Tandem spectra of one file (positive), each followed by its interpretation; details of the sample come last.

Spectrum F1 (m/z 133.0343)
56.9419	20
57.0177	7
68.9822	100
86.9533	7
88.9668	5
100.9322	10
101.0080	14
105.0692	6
Reads as magnesium adduct ion (MgC3H9O4+). Confidence 0.74. Retention 11.4 min.

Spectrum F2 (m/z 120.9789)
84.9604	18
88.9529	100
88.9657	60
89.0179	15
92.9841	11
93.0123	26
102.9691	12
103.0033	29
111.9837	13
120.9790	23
Precursor loses H2O to 102.9691, CO to 92.9841, CH4O to 88.9529. Formula: undetermined. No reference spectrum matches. Retention 11.6 min.

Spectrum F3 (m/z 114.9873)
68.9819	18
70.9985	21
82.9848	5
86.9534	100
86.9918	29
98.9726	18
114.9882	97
Likely inorganic or metal-containing ion. Confidence 0.80. Retention 10.8 min.

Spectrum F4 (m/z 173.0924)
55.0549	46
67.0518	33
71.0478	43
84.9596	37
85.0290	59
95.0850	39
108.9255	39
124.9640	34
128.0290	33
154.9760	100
Formula: undetermined. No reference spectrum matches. Retention 11.4 min.

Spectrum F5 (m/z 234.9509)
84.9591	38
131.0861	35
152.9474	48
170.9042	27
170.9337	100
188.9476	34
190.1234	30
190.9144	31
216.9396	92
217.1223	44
Precursor loses H2O to 216.9396, CH2O2 + H2O to 170.9337. Formula: undetermined. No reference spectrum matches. Retention 10.8 min.

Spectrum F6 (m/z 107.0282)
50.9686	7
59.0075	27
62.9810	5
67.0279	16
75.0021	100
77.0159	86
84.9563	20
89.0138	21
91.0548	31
Precursor loses CH4O to 75.0021. Formula: undetermined. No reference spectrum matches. Retention 11.0 min.

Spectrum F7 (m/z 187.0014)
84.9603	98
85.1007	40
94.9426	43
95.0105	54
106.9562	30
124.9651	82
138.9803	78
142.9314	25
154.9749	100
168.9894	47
Precursor loses H2O to 168.9894, CH4O to 154.9749. Formula: undetermined. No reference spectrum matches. Retention 11.2 min.

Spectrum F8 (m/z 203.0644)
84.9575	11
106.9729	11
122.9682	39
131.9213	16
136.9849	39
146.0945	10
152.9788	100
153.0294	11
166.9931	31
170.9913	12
Reads as calcium adduct ion (CaC5H15N4S+). Confidence 0.53. Retention 10.8 min.

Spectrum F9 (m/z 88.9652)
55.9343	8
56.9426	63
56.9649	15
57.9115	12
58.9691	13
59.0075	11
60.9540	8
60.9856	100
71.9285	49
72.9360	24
Likely inorganic or metal-containing ion. Confidence 0.80. Retention 11.3 min.

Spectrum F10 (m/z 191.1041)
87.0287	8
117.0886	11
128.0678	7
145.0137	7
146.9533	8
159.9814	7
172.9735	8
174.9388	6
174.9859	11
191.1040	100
Ion formula probably C10H16NaO2+. May be an in-source fragment. Retention 10.8 min.

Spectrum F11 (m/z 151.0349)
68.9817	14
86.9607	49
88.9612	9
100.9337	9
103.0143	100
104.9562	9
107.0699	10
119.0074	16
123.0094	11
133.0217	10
Precursor loses CH4O to 119.0074. Formula: undetermined. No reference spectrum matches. Retention 11.0 min.

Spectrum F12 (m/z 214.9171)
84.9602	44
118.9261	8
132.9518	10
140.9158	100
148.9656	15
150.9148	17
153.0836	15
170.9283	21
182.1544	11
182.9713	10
Precursor loses CO2 to 170.9283, C2H2O3 to 140.9158. Formula: undetermined. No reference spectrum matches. Retention 11.0 min.

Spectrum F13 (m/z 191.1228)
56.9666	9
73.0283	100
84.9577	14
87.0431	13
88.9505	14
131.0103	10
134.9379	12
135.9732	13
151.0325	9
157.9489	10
Formula: undetermined. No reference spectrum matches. Retention 11.1 min.

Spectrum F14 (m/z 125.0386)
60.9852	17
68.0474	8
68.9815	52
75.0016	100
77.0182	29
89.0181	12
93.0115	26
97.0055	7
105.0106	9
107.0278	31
Reads as aluminium adduct ion (AlC2H10O4+). Confidence 0.68. Retention 11.5 min.

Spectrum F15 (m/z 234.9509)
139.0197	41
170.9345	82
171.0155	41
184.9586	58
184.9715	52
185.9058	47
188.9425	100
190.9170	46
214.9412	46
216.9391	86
Precursor loses H2O to 216.9391, CH2O2 + H2O to 170.9345. Formula: undetermined. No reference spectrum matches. Retention 11.3 min.

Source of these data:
Mass spectrometer: 6545 Q-TOF LC/MS
Study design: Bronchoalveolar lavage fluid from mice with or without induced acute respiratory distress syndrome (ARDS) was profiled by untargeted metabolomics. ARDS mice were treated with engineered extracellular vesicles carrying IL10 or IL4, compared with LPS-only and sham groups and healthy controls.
Run type: blank
Dataset: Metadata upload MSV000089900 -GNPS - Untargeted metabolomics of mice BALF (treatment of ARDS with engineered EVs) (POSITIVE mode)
